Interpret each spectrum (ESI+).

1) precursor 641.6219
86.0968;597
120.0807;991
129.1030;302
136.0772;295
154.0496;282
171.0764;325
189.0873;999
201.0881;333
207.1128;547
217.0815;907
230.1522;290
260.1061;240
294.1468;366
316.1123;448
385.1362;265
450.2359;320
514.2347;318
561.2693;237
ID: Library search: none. No formula scored well. Low-mass fragments fit 171.0764 C7H11N2O3+, 120.0807 C8H10N+, 86.0968 C5H12N+. Often a marker: 120.0807 (phenylalanine immonium), 86.0968 (leucine or isoleucine immonium); isomers are possible. Retention 271 s.

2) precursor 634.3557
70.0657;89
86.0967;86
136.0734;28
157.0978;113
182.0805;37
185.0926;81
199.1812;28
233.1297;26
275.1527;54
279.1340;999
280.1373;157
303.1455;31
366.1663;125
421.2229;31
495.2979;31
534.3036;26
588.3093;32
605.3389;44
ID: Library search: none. No formula scored well. Low-mass fragments fit 157.0978 C7H13N2O2+, 86.0967 C5H12N+, 70.0657 C4H8N+. Retention 273 s.

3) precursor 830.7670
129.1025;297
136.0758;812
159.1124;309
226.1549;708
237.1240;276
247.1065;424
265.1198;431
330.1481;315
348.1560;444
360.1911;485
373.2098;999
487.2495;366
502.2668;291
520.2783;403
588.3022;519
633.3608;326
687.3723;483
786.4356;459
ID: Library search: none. No formula scored well. Low-mass fragments fit 136.0758 C8H10NO+, 129.1025 C6H13N2O+. Often a marker: 136.0758 (tyrosine immonium); isomers are possible. Retention 281 s.

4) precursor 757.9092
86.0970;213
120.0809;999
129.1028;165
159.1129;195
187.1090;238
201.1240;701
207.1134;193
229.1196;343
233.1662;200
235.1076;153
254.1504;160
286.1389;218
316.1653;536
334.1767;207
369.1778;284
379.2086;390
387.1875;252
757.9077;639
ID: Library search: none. No formula scored well. Low-mass fragments fit 159.1129 C7H15N2O2+, 129.1028 C6H13N2O+, 120.0809 C8H10N+, 86.0970 C5H12N+. Often a marker: 120.0809 (phenylalanine immonium), 86.0970 (leucine or isoleucine immonium); isomers are possible. Retention 270 s.

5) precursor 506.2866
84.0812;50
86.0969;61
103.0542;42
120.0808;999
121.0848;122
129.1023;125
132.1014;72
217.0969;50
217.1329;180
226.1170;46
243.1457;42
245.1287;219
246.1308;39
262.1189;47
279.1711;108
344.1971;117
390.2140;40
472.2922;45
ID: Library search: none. No formula scored well. Low-mass fragments fit 129.1023 C6H13N2O+, 120.0808 C8H10N+, 86.0969 C5H12N+, 84.0812 C5H10N+. Often a marker: 120.0808 (phenylalanine immonium); isomers are possible. Retention 278 s.

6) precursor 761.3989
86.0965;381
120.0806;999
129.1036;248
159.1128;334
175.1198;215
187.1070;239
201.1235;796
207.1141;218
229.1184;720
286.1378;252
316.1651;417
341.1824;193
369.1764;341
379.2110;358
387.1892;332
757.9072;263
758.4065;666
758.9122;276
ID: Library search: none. No formula scored well. Low-mass fragments fit 159.1128 C7H15N2O2+, 120.0806 C8H10N+, 86.0965 C5H12N+. Often a marker: 120.0806 (phenylalanine immonium), 86.0965 (leucine or isoleucine immonium); isomers are possible. Retention 271 s.

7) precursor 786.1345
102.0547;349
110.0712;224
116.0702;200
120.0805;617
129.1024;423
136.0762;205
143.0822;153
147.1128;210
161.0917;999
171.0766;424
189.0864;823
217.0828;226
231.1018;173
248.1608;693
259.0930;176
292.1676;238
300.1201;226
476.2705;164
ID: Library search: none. No formula scored well. Low-mass fragments fit 171.0766 C7H11N2O3+, 161.0917 C6H13N2O3+, 147.1128 C6H15N2O2+, 143.0822 C6H11N2O2+, 136.0762 C8H10NO+, 129.1024 C6H13N2O+, 120.0805 C8H10N+, 116.0702 C5H10NO2+, 110.0712 C5H8N3+, 102.0547 C4H8NO2+. Often a marker: 136.0762 (tyrosine immonium), 120.0805 (phenylalanine immonium), 110.0712 (histidine immonium); isomers are possible. Retention 274 s.

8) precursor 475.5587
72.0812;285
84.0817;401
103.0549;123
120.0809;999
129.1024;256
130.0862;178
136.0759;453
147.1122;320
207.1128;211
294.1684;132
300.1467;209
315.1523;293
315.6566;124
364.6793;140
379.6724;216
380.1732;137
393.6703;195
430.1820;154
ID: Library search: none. No formula scored well. Low-mass fragments fit 136.0759 C8H10NO+, 130.0862 C6H12NO2+, 129.1024 C6H13N2O+, 120.0809 C8H10N+, 72.0812 C4H10N+. Often a marker: 136.0759 (tyrosine immonium), 120.0809 (phenylalanine immonium); isomers are possible. Retention 282 s.

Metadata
Organism or sample type: Homo sapiens
Acquired on: maXis
Sample metadata: mdd onset: After HIV; clinical group: HIV+, Lifetime MDD; material: blood plasma
Dataset: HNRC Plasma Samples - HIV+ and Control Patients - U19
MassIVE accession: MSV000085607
